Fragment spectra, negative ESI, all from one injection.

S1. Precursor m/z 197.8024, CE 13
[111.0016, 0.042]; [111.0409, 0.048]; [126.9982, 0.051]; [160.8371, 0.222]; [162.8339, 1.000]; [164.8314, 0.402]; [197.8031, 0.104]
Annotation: Likely inorganic or metal-containing ion. (p = 0.80). RT = 3.1 min

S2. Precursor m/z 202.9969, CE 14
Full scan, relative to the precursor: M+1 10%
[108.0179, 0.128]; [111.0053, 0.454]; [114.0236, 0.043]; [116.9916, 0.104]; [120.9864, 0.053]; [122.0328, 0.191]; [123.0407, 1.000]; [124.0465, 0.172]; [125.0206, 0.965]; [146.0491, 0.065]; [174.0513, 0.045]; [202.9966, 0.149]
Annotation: Ion formula probably C5H4ClN4O3-. This ion alone may not settle the call. Much of the strong signal is not assigned to this ion. RT = 2.1 min

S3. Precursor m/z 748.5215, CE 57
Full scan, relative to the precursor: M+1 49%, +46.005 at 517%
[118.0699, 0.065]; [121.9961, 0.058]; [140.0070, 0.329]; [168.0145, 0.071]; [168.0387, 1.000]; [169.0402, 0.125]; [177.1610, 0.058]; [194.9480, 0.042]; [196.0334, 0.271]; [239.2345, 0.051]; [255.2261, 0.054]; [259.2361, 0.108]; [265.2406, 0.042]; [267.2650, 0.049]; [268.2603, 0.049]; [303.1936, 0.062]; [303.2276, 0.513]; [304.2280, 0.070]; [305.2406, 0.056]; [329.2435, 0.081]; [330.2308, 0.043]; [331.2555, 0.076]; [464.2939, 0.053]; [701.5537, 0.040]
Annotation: Ion formula probably C43H75NO7P-. Much of the strong signal is not assigned to this ion. RT = 1.6 min

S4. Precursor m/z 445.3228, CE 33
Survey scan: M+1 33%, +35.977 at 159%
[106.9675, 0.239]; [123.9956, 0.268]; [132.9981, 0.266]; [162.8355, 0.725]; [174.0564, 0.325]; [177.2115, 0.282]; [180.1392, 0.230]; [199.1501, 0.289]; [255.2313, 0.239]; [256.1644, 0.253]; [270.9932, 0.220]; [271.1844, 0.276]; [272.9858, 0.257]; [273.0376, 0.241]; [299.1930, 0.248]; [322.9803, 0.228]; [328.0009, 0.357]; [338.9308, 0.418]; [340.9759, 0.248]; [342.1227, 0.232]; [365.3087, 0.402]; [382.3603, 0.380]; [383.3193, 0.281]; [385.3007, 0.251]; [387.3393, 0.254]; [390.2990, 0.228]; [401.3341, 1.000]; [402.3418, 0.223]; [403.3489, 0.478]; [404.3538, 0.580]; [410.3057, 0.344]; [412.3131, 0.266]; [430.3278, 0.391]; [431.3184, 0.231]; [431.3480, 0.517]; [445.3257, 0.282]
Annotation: Losses from the precursor: CO2 to 401.3341, C2H4O2 to 385.3007. RT = 3.8 min

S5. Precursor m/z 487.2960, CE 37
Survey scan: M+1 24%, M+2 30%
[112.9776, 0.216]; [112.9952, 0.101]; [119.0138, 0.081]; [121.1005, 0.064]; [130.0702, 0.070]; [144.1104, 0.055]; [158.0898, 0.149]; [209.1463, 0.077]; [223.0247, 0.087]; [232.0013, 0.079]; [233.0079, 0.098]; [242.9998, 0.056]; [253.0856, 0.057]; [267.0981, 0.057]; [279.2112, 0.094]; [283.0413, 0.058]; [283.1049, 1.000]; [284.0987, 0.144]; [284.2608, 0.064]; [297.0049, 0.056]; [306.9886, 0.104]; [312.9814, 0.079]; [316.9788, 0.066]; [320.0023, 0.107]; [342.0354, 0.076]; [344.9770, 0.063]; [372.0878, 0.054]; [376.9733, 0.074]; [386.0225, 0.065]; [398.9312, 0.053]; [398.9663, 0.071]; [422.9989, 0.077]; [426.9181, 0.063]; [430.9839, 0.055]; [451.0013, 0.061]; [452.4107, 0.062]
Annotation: Low-mass fragments fit 121.1005 C9H13-. RT = 1.4 min

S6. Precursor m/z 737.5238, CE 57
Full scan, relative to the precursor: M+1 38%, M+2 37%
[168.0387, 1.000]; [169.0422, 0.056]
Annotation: Ion formula probably C39H77ClN2O6P-. What was isolated is the M+2 isotope of that ion. RT = 1.5 min

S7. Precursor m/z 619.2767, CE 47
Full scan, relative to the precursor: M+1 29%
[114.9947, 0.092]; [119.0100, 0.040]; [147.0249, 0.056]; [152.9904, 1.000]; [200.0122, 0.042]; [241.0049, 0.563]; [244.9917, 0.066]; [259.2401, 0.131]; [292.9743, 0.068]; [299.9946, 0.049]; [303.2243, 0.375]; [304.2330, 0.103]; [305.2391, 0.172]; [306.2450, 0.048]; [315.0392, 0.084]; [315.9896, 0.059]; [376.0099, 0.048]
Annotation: Ranked ion formulas (unconfirmed): C33H42F3N2O4S- (97% of fragment height). RT = 7.2 min

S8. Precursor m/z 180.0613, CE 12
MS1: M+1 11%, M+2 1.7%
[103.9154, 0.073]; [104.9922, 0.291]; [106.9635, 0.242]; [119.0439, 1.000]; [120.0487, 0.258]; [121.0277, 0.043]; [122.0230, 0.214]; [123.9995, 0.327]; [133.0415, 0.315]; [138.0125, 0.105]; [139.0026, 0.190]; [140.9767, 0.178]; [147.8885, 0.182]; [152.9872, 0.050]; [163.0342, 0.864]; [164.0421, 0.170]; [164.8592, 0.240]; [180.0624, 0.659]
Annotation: Losses from the precursor: NH3 to 163.0342, C4H8 to 123.9995. RT = 6.6 min

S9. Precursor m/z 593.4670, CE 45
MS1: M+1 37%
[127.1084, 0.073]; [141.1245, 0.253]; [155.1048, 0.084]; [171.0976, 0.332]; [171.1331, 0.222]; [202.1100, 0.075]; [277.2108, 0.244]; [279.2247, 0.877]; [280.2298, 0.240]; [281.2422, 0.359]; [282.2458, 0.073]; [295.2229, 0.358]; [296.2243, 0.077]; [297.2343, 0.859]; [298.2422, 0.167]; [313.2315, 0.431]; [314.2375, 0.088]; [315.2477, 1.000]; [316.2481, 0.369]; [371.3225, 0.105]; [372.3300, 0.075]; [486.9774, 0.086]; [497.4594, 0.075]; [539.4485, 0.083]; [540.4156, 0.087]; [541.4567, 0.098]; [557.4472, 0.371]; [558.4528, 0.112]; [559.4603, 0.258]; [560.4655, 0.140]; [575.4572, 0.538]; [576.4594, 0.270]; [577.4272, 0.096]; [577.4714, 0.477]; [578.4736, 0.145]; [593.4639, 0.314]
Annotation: Losses from the precursor: H2O to 575.4572, 2 H2O to 557.4472. RT = 2.5 min

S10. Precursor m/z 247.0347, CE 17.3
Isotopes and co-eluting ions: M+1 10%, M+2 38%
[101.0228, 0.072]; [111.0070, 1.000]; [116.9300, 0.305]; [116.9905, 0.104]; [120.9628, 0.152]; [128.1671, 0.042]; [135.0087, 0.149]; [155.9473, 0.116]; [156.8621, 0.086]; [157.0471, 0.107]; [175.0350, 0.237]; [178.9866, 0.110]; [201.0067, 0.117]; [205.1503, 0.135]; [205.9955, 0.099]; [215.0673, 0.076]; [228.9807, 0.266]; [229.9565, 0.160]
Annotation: Low-mass fragments fit 111.0070 C5H3O3-, 101.0228 C4H5O3-. RT = 7.2 min

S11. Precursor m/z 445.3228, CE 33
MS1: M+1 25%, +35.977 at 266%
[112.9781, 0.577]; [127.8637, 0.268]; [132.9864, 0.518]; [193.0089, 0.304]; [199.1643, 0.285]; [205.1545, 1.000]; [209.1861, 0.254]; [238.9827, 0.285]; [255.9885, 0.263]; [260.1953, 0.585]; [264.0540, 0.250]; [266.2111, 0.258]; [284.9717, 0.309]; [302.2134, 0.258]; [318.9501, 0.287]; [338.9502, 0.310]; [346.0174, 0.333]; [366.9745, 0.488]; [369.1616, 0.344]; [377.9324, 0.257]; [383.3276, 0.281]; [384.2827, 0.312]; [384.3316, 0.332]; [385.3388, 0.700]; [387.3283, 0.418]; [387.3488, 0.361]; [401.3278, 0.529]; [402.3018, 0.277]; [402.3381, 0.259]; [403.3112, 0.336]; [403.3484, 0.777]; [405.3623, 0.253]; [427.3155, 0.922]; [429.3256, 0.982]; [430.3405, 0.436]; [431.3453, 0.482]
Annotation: Losses from the precursor: C2H2O to 403.3112. RT = 3.3 min

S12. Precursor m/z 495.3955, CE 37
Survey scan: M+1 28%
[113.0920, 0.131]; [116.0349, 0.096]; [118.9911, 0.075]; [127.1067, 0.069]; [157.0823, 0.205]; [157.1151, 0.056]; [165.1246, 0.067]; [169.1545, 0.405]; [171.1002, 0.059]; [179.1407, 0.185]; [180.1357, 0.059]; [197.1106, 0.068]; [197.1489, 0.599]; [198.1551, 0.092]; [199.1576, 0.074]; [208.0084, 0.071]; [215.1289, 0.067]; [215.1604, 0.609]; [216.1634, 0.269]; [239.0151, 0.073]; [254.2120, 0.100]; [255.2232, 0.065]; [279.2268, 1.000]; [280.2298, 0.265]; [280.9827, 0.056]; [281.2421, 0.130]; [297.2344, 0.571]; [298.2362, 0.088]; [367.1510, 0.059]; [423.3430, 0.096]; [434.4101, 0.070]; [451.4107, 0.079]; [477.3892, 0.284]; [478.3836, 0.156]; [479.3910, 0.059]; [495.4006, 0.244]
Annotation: Low-mass fragments fit 116.0349 C4H6NO3-. RT = 2.0 min

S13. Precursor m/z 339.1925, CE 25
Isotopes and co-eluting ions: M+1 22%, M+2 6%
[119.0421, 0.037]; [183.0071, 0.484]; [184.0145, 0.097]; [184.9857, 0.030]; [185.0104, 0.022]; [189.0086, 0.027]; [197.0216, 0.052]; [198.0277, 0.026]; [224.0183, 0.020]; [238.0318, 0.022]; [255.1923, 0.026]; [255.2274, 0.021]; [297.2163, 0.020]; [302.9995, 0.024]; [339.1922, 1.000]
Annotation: Ion formula probably C22H27O3-. A better scan would help confirm this. (p = 0.78). RT = 1.9 min

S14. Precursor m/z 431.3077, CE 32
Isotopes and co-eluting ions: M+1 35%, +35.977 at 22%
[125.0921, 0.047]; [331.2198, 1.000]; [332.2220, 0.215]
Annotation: Ranked ion formulas (unconfirmed): C22H43N2O6- (33% of fragment height). RT = 3.2 min

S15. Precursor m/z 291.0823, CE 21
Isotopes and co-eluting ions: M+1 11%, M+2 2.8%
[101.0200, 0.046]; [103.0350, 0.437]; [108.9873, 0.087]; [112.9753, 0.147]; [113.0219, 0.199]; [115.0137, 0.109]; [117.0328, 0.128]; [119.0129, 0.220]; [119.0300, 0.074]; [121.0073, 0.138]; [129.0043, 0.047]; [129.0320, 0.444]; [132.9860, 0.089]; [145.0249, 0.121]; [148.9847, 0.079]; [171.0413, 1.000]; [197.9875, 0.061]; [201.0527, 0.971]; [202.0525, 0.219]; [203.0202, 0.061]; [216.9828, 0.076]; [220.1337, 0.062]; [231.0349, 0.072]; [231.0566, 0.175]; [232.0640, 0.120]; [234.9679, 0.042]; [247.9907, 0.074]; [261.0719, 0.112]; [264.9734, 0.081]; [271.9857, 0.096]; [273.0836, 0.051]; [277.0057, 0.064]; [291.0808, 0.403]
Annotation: Losses from the precursor: CH2O to 261.0719, C6H10O4 to 145.0249. RT = 6.3 min

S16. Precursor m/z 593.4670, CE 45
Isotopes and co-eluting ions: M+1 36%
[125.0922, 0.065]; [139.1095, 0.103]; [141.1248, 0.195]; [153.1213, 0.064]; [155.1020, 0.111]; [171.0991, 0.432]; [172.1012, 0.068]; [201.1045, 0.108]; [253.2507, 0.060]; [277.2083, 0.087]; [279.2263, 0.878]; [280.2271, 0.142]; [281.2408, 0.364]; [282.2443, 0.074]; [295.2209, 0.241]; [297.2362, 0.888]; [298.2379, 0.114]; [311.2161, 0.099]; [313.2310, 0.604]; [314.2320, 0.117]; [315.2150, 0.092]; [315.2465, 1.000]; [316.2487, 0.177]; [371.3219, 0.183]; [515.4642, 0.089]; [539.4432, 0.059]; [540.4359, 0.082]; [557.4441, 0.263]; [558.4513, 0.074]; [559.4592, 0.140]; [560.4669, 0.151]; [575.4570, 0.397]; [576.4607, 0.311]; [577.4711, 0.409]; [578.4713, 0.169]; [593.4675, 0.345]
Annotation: Losses from the precursor: H2O to 575.4570, 2 H2O to 557.4441. RT = 2.1 min

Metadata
Source: Homo sapiens
MS platform: Agilent 6550 QTOF
Material: follicular fluid
Method: HILIC negative mode
Run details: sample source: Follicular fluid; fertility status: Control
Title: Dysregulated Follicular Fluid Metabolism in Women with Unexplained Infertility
